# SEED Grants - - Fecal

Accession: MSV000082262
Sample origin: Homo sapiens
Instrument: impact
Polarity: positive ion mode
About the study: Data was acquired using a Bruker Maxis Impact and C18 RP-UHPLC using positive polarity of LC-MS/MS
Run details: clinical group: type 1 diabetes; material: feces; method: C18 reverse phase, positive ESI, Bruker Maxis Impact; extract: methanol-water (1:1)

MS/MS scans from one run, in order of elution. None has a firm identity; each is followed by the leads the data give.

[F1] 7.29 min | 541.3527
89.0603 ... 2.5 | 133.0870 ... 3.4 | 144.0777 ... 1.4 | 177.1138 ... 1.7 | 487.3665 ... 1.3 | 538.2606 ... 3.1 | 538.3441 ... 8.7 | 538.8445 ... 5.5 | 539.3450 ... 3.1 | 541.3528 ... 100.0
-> Low-mass fragments fit 89.0603 C4H9O2+. Possible markers: 89.0603 (polyethylene glycol unit).

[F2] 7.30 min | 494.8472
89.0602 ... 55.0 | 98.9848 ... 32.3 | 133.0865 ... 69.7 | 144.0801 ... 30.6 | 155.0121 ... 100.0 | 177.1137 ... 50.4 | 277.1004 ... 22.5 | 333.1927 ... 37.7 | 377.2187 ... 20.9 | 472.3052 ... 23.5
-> Low-mass fragments fit 89.0602 C4H9O2+. Possible markers: 89.0602 (polyethylene glycol unit).

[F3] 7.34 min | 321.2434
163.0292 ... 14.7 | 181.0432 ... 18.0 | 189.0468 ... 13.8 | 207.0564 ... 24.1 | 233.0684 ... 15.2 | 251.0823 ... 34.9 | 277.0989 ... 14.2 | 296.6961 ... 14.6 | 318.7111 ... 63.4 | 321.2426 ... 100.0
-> The ion is C18H34NaO3+. This ion alone may not settle the call. Some main peaks are unassigned, so the spectrum may be mixed.

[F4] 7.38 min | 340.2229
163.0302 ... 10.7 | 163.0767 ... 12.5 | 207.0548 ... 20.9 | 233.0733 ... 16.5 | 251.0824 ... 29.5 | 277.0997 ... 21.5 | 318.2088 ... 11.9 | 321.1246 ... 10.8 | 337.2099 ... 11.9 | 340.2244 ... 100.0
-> No annotation.

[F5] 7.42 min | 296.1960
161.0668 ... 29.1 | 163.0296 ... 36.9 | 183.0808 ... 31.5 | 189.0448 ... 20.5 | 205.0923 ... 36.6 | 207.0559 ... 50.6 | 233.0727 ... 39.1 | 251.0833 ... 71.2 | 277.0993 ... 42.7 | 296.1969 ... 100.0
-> No annotation.

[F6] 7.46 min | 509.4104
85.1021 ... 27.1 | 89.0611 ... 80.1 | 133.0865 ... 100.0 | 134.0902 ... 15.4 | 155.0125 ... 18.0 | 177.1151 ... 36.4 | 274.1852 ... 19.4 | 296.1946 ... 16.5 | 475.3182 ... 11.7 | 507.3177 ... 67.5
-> Best ion formula, uncertain: C27H57O8+. This scan alone may not settle the call.

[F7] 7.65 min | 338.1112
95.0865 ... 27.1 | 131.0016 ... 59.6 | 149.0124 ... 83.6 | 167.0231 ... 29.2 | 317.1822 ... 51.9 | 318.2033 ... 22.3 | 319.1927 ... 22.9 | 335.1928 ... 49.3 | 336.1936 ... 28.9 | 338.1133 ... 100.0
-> Low-mass fragments fit 95.0865 C7H11+.

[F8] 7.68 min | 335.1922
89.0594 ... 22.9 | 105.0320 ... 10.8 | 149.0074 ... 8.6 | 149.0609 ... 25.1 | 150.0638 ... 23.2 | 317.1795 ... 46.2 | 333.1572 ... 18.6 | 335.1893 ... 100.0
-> Precursor loses H2O to 317.1795. Low-mass fragments fit 89.0594 C4H9O2+. Possible markers: 89.0594 (polyethylene glycol unit). Tentative formulas, best first: C13H27N4O6+ (86% of fragment height).

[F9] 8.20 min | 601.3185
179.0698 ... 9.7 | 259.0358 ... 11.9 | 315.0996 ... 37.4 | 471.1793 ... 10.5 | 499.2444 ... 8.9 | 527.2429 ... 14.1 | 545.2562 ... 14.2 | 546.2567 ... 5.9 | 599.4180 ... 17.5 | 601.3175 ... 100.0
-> Likely formula C28H51O10P ([M+Na]+, ion C28H51NaO10P+). This scan alone may not settle the call. (p = 0.76).
Assigned peaks: 601.3175 = C28H51NaO10P+ (precursor); 545.2562 = C24H43NaO10P+ (loss of C4H8); 527.2429 = C24H41NaO9P+ (loss of C4H10O); 471.1793 = C20H33NaO9P+ (loss of C8H18O)

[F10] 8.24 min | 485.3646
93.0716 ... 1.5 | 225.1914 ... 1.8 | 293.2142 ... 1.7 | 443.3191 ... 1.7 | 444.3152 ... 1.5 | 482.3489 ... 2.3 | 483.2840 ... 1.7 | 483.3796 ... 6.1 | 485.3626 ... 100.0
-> The ion is C29H50NaO4+. This ion alone may not settle the call.

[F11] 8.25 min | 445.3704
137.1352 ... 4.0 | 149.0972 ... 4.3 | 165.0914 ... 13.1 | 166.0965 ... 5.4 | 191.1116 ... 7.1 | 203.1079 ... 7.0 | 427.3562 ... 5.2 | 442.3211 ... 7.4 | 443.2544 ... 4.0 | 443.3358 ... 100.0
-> Likely formula C29H48O3 ([M+H]+, ion C29H49O3+). Some main peaks are unassigned, so the spectrum may be mixed.

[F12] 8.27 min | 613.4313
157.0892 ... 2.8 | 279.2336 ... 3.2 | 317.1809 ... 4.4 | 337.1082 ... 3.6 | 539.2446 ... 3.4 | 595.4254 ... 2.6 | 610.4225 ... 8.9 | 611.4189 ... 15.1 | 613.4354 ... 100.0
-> Best ion formula, uncertain: C32H62NaO9+. This ion alone may not settle the call.

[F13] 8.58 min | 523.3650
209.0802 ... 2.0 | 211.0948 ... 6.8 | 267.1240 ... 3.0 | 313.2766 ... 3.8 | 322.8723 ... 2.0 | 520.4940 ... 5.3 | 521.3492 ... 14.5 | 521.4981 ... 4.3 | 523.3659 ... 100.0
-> Best ion formula, uncertain: C28H52NaO7+. This scan alone may not settle the call.

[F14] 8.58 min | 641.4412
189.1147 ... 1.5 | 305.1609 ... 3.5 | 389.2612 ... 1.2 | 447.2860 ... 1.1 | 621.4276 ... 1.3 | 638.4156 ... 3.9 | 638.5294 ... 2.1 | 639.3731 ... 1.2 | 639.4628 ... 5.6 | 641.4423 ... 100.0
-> Precursor loses HF to 621.4276.

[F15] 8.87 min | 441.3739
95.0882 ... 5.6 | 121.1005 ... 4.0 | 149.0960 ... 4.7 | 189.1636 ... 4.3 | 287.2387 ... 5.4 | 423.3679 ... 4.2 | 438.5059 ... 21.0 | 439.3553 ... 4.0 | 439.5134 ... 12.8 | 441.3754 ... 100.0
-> The ion is C30H49O2+. This scan alone may not settle the call.
